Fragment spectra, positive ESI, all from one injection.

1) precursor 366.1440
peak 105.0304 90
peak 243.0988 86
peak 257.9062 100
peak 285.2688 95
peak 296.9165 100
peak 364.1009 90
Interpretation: Best ion formula, uncertain: C20H20N3O4+. A better scan would help confirm this. Elutes at 1.3 min.

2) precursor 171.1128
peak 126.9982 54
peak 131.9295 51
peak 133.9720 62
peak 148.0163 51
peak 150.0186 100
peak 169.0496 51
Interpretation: Best ion formula, uncertain: C8H15N2O2+. Elutes at 2.2 min.

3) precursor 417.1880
peak 78.9782 6
peak 93.0729 7
peak 97.0229 7
peak 104.0630 9
peak 107.0863 6 "C8H11+"
peak 119.0857 100 "C9H11+"
peak 120.0890 11
peak 129.0588 15
peak 133.0646 6 "C9H9O+"
peak 135.0804 21 "C9H11O+"
peak 147.0684 7
peak 156.9891 6
peak 167.0291 9
peak 312.2926 6
peak 357.7558 7
peak 389.1736 6
peak 415.2075 17
peak 417.1837 12 "precursor"
Interpretation: Best ion formula, uncertain: C23H29O7+. A better scan would help confirm this. Estimated probability 0.76. Elutes at 5.3 min.

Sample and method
Species: Homo sapiens
MS platform: maXis
This injection: material: skin swab
Dataset: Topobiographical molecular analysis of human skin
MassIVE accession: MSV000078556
